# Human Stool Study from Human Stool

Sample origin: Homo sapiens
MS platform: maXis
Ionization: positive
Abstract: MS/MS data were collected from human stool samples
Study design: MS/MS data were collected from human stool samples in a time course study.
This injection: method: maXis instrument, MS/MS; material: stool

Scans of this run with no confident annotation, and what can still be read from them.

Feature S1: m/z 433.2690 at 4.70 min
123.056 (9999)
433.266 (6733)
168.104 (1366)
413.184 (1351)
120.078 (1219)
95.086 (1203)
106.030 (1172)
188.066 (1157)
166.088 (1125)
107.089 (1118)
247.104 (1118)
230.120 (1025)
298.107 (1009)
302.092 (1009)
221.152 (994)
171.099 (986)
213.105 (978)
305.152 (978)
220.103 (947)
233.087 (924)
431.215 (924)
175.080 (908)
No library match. No confident formula. Small ions: 95.086 C7H11+.

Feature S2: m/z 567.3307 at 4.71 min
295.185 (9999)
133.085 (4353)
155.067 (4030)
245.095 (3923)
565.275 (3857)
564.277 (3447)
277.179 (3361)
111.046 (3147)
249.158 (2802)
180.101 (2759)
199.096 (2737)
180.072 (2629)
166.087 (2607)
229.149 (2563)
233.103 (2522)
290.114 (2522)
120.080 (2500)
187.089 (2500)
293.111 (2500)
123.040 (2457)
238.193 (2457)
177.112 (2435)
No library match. No confident formula.

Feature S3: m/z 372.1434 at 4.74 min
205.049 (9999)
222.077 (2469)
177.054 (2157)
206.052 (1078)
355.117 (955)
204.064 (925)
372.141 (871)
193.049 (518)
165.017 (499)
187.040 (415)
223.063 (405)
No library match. Ranked ion formulas (unconfirmed): C15H22N3O8+ 0.65. Assuming C15H22N3O8+: assigned ions: 355.117 C15H19N2O8+, 222.077 C11H12NO4+, 187.040 C11H7O3+.

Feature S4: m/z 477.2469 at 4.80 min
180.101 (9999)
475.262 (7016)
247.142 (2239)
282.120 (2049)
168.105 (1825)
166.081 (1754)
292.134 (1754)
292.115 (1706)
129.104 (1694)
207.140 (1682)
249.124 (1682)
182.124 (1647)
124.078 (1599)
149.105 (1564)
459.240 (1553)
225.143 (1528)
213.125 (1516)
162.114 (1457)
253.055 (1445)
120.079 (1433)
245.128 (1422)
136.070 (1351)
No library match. No confident formula. Small ions: 162.114 C7H16NO3+.

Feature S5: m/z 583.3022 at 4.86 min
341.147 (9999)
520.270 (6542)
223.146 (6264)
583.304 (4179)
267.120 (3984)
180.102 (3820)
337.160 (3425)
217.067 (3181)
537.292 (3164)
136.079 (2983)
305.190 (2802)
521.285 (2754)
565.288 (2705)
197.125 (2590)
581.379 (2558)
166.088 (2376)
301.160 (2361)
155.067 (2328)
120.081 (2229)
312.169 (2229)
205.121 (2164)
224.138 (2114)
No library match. Ranked ion formulas (unconfirmed): C27H43N4O10+ 0.15. Precursor loses H2O to 565.288, CH2O2 to 537.292.

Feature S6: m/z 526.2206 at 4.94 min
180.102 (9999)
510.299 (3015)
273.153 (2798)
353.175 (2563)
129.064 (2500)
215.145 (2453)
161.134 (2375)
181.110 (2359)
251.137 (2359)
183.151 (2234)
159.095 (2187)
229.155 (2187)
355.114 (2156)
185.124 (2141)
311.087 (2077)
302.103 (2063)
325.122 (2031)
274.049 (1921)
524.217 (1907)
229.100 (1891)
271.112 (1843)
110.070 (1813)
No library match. No confident formula. Small ions: 161.134 C12H17+.

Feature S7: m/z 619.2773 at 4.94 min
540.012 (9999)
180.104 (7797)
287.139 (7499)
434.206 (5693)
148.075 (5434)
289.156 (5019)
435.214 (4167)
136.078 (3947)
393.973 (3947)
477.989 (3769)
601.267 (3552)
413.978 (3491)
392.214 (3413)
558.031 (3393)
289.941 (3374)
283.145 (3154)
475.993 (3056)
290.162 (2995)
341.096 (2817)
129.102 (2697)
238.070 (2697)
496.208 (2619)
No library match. No confident formula. Precursor loses H2O to 601.267. Small ions: 136.078 C8H10NO+.

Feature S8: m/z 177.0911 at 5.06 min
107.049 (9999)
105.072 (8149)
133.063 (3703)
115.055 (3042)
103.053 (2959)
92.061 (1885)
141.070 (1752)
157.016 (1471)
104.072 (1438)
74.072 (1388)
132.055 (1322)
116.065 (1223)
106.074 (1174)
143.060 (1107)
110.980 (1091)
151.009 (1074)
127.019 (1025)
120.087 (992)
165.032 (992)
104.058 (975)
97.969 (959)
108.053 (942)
Tentative composition C11H13O2+.

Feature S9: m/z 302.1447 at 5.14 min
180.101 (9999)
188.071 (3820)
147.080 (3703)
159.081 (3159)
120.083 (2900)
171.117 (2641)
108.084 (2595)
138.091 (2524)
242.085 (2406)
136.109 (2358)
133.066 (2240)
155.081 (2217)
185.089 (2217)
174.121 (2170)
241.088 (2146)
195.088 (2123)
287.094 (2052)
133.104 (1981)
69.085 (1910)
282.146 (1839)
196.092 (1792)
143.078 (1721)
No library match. No confident formula. Small ions: 120.083 C8H10N+.

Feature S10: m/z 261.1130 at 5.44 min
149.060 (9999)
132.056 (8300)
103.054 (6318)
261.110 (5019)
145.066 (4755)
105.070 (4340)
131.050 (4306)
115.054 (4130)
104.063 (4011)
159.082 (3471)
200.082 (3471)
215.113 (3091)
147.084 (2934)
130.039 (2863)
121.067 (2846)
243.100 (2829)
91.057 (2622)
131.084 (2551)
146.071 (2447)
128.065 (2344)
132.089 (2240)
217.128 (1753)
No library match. No confident formula. Precursor loses C6H10O4 to 115.054. Small ions: 103.054 C8H7+.

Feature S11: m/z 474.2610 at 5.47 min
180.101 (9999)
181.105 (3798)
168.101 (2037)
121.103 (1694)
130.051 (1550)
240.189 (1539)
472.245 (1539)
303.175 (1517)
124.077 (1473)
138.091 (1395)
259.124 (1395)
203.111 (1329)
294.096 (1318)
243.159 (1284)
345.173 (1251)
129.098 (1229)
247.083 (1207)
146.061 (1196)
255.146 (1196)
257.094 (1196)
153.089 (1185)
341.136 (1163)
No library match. No confident formula. Small ions: 130.051 C5H8NO3+, 121.103 C9H13+.

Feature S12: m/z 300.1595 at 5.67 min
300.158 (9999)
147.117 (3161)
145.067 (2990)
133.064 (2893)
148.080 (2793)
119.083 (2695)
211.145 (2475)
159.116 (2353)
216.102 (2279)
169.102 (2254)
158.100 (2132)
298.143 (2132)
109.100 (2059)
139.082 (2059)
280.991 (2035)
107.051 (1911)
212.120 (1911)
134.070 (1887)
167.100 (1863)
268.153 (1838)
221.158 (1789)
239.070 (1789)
Tentative composition C16H23NNaO3+.

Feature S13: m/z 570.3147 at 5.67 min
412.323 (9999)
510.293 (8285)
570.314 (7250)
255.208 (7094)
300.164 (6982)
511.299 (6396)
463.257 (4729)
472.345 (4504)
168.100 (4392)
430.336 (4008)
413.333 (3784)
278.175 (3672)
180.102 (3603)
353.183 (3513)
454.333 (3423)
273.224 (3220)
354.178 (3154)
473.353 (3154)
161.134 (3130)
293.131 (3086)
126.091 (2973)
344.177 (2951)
Ion C29H48NO8S+, likely [M+H]+ of C29H47NO8S; structure open. A better scan would help confirm this. Estimated probability 0.81.
Peaks: 570.314 C29H48NO8S+ precursor | 511.299 C27H45NO6S+• | 510.293 C27H44NO6S+ (C2H4O2 lost) | 473.353 C29H47NO4+• | 472.345 C29H46NO4+ (H2O4S lost) | 463.257 C25H37NO7+• | 454.333 C26H46O6+• | 412.323 C27H42NO2+ (C2H6O6S lost) | 354.178 C18H28NO4S+ | 353.183 C19H29O4S+ | 344.177 C13H30NO7S+ | 300.164 C15H26NO3S+ | 278.175 C16H24NO3+ | 273.224 C19H29O+ | 180.102 C10H14NO2+ | 161.134 C12H17+ | 126.091 C7H12NO+

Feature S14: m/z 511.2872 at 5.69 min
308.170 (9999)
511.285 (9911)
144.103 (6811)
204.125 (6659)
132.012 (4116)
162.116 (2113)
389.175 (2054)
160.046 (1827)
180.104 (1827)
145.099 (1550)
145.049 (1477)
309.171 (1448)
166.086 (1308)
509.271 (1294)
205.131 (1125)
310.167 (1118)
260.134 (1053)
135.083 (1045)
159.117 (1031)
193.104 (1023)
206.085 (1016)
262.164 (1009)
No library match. No confident formula. Small ions: 159.117 C12H15+, 144.103 C7H14NO2+.

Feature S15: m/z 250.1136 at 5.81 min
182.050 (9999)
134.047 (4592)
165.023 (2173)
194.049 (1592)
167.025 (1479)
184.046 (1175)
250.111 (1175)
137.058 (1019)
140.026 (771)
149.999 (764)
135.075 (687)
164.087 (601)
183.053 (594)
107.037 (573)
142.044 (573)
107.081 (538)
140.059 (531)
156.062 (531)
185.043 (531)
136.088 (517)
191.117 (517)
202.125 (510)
Ion C11H16N5S+, likely [M+H]+ of C11H15N5S; structure open. Class: Imidazopyrimidines. Estimated probability 0.74.
Peaks: 250.111 C11H16N5S+ precursor | 194.049 C7H8N5S+ (C4H8 lost) | 182.050 C6H8N5S+ (C5H8 lost) | 165.023 C6H5N4S+ (C5H11N lost) | 142.044 C5H8N3S+ (C6H8N2 lost) | 136.088 C7H10N3+ (C4H6N2S lost) | 134.047 C5H4N5+ (C6H12S lost) | 107.037 C4H3N4+ (C7H13NS lost)
Chance of each structure for C11H15N5S [M+H]+: N-(3-methylbut-2-enyl)-2-methylsulfanyl-7H-purin-6-amine, CSc1nc(NCC=C(C)C)c2[nH]cnc2n1: 39% | other: 61%

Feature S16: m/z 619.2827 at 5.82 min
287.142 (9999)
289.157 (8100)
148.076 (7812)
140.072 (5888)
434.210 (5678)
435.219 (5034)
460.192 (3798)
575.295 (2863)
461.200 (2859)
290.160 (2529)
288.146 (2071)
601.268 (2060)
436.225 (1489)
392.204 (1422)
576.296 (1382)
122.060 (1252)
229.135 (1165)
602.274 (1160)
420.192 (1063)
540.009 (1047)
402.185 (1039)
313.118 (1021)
Ion C33H39N4O8+, likely [M+H]+ of C33H38N4O8; structure open. Class: Tetrapyrroles and derivatives. Estimated probability 0.87.
Peaks: 602.274 C33H38N4O7+• | 601.268 C33H37N4O7+ (H2O lost) | 461.200 C28H29O6+ (C5H10N4O2 lost) | 434.210 C25H28N3O4+ (C8H11NO4 lost) | 420.192 C24H26N3O4+ (C9H13NO4 lost) | 402.185 C24H24N3O3+ | 313.118 C17H17N2O4+ | 289.157 C16H21N2O3+ | 287.142 C16H19N2O3+ | 229.135 C14H17N2O+ | 148.076 C9H10NO+ | 140.072 C7H10NO2+ | 122.060 C7H8NO+
Chance of each structure for C33H38N4O8 [M+H]+: C=CC1=C(C)C(Cc2[nH]c(C3c4[nH]c(CC5NC(=O)C(C)=C5CCO)c(C)c4C(=O)C3C(=O)O)c(CCC(=O)O)c2C)NC1=O (in silico): 20% | other: 80%

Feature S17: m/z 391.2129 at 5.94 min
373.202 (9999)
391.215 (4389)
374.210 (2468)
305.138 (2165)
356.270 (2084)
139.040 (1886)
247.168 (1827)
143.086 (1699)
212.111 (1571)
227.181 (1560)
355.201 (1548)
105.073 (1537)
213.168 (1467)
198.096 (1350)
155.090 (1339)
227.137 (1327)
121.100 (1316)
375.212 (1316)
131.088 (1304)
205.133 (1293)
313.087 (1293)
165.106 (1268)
Ion C20H32NaO6+, likely [M+Na]+ of C20H32O6; structure open.

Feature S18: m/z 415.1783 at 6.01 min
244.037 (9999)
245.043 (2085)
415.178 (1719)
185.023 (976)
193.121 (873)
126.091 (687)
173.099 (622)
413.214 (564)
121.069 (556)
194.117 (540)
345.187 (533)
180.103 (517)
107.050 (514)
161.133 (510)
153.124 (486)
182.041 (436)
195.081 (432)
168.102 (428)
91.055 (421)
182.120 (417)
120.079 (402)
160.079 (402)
Tentative composition C21H28NaO7+. A better scan would help confirm this. Estimated probability 0.72.
Peaks: 415.178 C21H28NaO7+ precursor | 245.043 C11H10NaO5+ (C10H18O2 lost) | 244.037 C11H9NaO5+• | 193.121 C10H18NaO2+ | 185.023 C9H6NaO3+ | 161.133 C12H17+ | 107.050 C7H7O+ | 91.055 C7H7+

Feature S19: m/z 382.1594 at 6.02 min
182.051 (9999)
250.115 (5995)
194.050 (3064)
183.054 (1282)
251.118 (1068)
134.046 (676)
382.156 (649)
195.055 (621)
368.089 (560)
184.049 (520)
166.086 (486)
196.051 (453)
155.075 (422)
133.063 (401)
Likely CSc1nc(NCC=C(C)C)c2ncn(C3OC(CO)C(O)C3O)c2n1 (C16H23N5O4S, [M+H]+). Estimated probability 0.71.
Peaks: 382.156 C16H24N5O4S+ precursor | 182.051 C6H8N5S+ | 166.086 C9H12NO2+
Chance of each structure for C16H23N5O4S [M+H]+: CSc1nc(NCC=C(C)C)c2ncn(C3OC(CO)C(O)C3O)c2n1: 71% | other: 29%

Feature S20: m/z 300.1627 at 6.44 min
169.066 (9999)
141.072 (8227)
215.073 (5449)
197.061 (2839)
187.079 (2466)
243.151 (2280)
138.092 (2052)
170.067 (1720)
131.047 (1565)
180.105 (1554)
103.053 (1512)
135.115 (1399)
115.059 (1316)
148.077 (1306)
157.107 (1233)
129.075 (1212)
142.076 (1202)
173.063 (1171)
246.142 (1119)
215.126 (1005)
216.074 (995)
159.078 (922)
Tentative composition C18H22NO3+. A better scan would help confirm this. Some main peaks are unassigned, so the spectrum may be mixed.

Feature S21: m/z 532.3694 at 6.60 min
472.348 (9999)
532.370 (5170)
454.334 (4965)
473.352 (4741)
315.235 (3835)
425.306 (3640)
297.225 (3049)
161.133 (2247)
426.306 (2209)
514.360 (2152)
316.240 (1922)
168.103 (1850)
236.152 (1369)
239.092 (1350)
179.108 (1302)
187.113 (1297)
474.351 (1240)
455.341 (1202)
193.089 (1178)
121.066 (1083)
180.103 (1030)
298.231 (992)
Tentative composition C31H50NO6+. Estimated probability 0.66.
Peaks: 532.370 C31H50NO6+ precursor | 455.341 C26H47O6+ (C5H3N lost) | 454.334 C29H44NO3+ (C2H6O3 lost) | 425.306 C28H41O3+ (C3H9NO3 lost) | 316.240 C21H32O2+• | 315.235 C21H31O2+ | 239.092 C12H15O5+ | 236.152 C10H22NO5+ | 193.089 C14H11N+• | 187.113 C13H15O+ | 180.103 C10H14NO2+ | 179.108 C11H15O2+ | 168.103 C9H14NO2+ | 161.133 C12H17+ | 121.066 C8H9O+

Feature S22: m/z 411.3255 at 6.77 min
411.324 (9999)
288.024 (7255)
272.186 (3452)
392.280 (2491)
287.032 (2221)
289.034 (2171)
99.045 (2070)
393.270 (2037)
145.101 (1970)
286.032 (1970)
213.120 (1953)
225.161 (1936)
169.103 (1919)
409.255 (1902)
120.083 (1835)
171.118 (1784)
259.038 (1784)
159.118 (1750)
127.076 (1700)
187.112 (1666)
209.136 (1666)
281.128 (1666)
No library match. No confident formula. Small ions: 171.118 C13H15+, 169.103 C13H13+, 159.118 C12H15+, 120.083 C8H10N+, 99.045 C5H7O2+.
